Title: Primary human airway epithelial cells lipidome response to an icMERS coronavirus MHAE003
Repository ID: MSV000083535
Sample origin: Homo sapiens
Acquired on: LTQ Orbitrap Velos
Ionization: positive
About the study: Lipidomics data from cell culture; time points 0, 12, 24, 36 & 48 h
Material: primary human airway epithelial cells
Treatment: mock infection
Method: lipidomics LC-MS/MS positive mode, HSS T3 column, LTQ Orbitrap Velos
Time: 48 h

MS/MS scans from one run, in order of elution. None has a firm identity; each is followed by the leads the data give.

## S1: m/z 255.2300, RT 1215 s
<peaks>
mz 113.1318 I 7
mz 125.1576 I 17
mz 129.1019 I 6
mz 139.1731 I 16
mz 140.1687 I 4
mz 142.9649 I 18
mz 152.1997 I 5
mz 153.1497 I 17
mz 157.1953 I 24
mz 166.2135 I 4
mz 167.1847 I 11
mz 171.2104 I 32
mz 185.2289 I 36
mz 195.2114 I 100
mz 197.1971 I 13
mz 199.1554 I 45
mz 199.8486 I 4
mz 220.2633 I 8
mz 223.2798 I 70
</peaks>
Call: Tentative composition C16H31O2+. A better scan would help confirm this. Some main peaks are unassigned, so the spectrum may be mixed.

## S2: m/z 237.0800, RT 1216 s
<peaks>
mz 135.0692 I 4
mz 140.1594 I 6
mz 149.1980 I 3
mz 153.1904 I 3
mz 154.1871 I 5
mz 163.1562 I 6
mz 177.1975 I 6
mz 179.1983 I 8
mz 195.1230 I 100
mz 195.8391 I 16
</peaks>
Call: Tentative composition C10H13N4OS+. Some main peaks are unassigned, so the spectrum may be mixed.

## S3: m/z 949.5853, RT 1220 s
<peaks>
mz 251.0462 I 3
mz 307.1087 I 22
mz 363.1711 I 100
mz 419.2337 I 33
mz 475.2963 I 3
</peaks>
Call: Tentative composition C56H87O8P2+.
Possible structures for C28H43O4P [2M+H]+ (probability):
- bis(2,4-ditert-butylphenyl) hydrogen phosphate, CC(C)(C)c1ccc(OP(=O)(O)Oc2ccc(C(C)(C)C)cc2C(C)(C)C)c(C(C)(C)C)c1: 30%
- bis(2,6-ditert-butylphenyl) hydrogen phosphate, CC(C)(C)c1cccc(C(C)(C)C)c1OP(=O)(O)Oc1c(C(C)(C)C)cccc1C(C)(C)C: 6%
- bis(2,3-ditert-butylphenyl) hydrogen phosphate, CC(C)(C)c1cccc(OP(=O)(O)Oc2cccc(C(C)(C)C)c2C(C)(C)C)c1C(C)(C)C: 3%
- something else: 61%

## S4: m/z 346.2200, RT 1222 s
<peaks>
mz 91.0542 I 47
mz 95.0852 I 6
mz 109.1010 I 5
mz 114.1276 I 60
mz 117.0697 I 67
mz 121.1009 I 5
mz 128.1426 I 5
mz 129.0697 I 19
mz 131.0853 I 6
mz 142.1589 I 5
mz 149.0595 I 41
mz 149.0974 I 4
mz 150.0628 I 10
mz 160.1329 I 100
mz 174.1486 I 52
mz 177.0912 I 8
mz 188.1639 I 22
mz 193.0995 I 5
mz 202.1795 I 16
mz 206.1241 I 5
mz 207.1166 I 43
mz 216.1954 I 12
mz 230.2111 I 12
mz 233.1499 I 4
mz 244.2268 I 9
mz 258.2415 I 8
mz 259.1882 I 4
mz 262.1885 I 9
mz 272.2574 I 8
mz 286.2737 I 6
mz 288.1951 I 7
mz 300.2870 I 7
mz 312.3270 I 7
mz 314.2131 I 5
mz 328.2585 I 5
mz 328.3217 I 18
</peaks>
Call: Low-mass fragments fit 142.1589 C9H20N+, 131.0853 C10H11+, 129.0697 C10H9+, 128.1426 C8H18N+, 117.0697 C9H9+, 114.1276 C7H16N+, 109.1010 C8H13+, 95.0852 C7H11+, 91.0542 C7H7+. Often a marker: 91.0542 (benzyl or tropylium); isomers are possible. Candidate ion formulas, none certain: C17H32NO6+ (77% of fragment height). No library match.

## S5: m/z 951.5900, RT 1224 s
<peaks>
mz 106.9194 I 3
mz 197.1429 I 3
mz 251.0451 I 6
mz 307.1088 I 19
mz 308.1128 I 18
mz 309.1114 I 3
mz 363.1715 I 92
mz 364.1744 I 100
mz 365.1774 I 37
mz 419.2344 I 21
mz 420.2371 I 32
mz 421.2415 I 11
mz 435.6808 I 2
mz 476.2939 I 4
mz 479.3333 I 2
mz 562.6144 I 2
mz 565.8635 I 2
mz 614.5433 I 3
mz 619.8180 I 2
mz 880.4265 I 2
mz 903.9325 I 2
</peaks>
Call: Tentative composition C56H87O8P2+. The selected precursor is its M+2 isotope peak.

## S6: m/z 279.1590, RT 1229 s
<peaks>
mz 95.0486 I 2
mz 95.0853 I 4
mz 109.1012 I 5 label C8H13+ loss of C8H10O4
mz 121.1011 I 3
mz 123.1166 I 4
mz 135.1166 I 3
mz 137.1322 I 3
mz 149.0231 I 100 label C8H5O3+ loss of C8H18O
mz 151.1117 I 4
mz 153.0912 I 3
mz 195.1383 I 3
mz 209.1532 I 2
mz 214.1680 I 2
mz 223.1703 I 2
mz 261.2209 I 6
</peaks>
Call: C16H23O4+; most likely C16H22O4 as [M+H]+. No structure assigned.
Possible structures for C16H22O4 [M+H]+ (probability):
- Diisobutyl phthalate, CC(C)COC(=O)c1ccccc1C(=O)OCC(C)C: 17%
- Octyl hydrogen phthalate, CCCCCCCCOC(=O)c1ccccc1C(=O)O: 11%
- Dibutyl phthalate, CCCCOC(=O)c1ccccc1C(=O)OCCCC: 11%
- MEHP, CCCCC(CC)COC(=O)c1ccccc1C(=O)O: 9%
- something else: 52%

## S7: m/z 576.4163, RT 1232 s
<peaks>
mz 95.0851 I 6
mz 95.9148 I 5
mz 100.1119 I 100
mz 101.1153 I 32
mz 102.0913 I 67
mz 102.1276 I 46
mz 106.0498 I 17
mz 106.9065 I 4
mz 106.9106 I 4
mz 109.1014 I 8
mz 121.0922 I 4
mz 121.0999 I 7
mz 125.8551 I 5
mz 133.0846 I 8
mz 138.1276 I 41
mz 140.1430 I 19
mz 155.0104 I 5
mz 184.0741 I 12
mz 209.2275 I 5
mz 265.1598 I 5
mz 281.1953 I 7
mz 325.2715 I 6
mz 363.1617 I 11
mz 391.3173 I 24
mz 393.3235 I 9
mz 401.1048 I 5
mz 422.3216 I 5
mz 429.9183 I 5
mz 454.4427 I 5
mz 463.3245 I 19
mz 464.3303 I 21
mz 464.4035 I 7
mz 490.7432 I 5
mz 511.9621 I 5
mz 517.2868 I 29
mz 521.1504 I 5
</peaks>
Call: Low-mass fragments fit 140.1430 C9H18N+, 138.1276 C9H16N+, 109.1014 C8H13+, 106.0498 C3H8NO3+, 102.1276 C6H16N+, 100.1119 C6H14N+, 95.0851 C7H11+. No confident formula. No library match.

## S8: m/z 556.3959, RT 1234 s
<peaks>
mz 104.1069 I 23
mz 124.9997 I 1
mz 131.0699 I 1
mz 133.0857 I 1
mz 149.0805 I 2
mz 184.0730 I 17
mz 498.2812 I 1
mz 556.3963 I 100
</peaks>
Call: Low-mass fragments fit 104.1069 C5H14NO+. Often a marker: 104.1069 (choline); isomers are possible. Candidate ion formulas, none certain: C27H59NO8P+ (92% of fragment height). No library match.

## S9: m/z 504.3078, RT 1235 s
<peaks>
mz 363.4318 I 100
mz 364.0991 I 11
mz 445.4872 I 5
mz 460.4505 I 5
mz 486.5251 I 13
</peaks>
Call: Composition C25H47NO7P+; not identified further. A better scan would help confirm this. Some main peaks are unassigned, so the spectrum may be mixed.

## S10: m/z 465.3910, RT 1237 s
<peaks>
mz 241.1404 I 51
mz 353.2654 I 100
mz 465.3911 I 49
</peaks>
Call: Candidate ion formulas, none certain: C27H54NaO4+ (90% of fragment height). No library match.

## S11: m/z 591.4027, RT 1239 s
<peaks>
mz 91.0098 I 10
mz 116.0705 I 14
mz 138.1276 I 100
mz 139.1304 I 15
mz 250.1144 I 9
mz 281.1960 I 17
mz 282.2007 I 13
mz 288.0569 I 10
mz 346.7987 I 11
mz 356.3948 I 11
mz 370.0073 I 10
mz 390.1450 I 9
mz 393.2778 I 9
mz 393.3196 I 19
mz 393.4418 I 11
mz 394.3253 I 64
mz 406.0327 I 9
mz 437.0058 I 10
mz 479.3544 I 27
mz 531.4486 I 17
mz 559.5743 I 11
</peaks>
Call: Low-mass fragments fit 138.1276 C9H16N+, 116.0705 C5H10NO2+. No confident formula. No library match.

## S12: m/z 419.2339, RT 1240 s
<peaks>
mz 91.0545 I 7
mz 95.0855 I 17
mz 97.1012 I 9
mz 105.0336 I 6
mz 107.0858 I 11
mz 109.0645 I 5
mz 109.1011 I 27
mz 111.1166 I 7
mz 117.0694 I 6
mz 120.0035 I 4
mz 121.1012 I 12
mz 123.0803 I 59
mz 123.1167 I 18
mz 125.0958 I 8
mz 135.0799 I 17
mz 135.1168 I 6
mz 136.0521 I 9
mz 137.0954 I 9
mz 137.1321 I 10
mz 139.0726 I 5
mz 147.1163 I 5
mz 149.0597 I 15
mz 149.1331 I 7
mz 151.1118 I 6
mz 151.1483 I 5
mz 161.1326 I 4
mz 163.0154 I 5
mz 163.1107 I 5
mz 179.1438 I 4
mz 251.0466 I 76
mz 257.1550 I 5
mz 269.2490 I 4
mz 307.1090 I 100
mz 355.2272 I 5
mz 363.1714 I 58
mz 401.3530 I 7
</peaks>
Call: Neutral losses: C4H8 to 363.1714. Low-mass fragments fit 151.1483 C11H19+, 149.1331 C11H17+, 137.1321 C10H17+, 135.1168 C10H15+, 123.1167 C9H15+, 121.1012 C9H13+, 117.0694 C9H9+, 111.1166 C8H15+, 109.1011 C8H13+, 107.0858 C8H11+, 97.1012 C7H13+, 95.0855 C7H11+, 91.0545 C7H7+. Candidate ion formulas, none certain: C24H36O4P+ (97% of fragment height). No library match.

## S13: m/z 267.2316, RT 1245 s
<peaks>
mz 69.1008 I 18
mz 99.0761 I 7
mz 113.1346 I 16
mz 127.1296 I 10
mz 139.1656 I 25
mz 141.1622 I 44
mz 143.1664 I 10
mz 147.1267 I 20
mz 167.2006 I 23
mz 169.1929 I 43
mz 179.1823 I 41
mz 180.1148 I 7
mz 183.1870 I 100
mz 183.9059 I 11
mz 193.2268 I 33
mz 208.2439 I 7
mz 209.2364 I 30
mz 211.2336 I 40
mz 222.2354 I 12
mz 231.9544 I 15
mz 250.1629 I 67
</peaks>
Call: Composition C17H31O2+; not identified further. A better scan would help confirm this. Some main peaks are unassigned, so the spectrum may be mixed.

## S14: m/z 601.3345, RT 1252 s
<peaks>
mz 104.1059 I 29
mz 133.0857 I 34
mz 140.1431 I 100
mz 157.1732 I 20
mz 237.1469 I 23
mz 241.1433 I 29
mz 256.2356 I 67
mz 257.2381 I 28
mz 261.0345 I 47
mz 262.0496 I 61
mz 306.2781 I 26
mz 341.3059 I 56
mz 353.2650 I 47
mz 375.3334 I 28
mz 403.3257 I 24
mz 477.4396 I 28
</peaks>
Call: Composition C27H54O12P+; not identified further. Another ion of the same compound would help confirm this.

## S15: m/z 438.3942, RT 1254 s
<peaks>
mz 95.0853 I 13 label C7H11+
mz 97.1012 I 7 label C7H13+
mz 109.1012 I 14 label C8H13+
mz 111.1168 I 8 label C8H15+
mz 112.9996 I 26
mz 116.1067 I 32
mz 121.1007 I 6 label C9H13+
mz 123.1168 I 22 label C9H15+
mz 133.0851 I 7
mz 135.1167 I 9 label C10H15+
mz 137.1324 I 11 label C10H17+
mz 140.1074 I 6
mz 147.1164 I 8 label C11H15+
mz 149.0593 I 21 label C9H9O2+
mz 149.1324 I 9 label C11H17+
mz 150.0630 I 9
mz 151.1483 I 11 label C11H19+
mz 161.1317 I 8 label C12H17+
mz 163.1116 I 5 label C11H15O+
mz 165.1627 I 6 label C12H21+
mz 203.1789 I 7 label C15H23+
mz 239.1461 I 5
mz 257.2262 I 8
mz 266.2817 I 5
mz 273.2203 I 21
mz 273.2581 I 9
mz 274.1794 I 18
mz 285.2570 I 10
mz 326.2524 I 7
mz 340.2849 I 5 label C20H38NO3+ loss of C7H14
mz 367.3353 I 64 label C27H43+ loss of H9NO3
mz 385.3459 I 100 label C27H45O+ loss of 2 H2O + NH3
mz 396.7601 I 5
mz 402.3412 I 8
mz 420.2425 I 6
mz 420.3502 I 12
</peaks>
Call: Tentative composition C27H52NO3+.

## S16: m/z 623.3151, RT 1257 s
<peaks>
mz 104.1070 I 14
mz 176.9922 I 10 label C3H7NaO5P+
mz 184.0731 I 6
mz 203.0523 I 12 label C6H12NaO6+
mz 265.0083 I 35 label C6H11NaO8P+
mz 283.0188 I 78 label C6H13NaO9P+
mz 331.1302 I 21
mz 341.3045 I 55 label C21H41O3+
mz 357.0560 I 8
mz 381.2973 I 6
mz 387.1928 I 18 label C17H33NaO6P+
mz 443.2530 I 66 label C21H41NaO6P+ loss of C6H12O6
mz 461.2631 I 23 label C21H43NaO7P+ loss of C6H10O5
mz 567.2717 I 10
mz 605.3057 I 9 label C27H51NaO11P+ loss of H2O
mz 623.3173 I 100 label C27H53NaO12P+ precursor
</peaks>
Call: Likely the lipid LPI 18:0 (C27H53O12P, [M+Na]+).
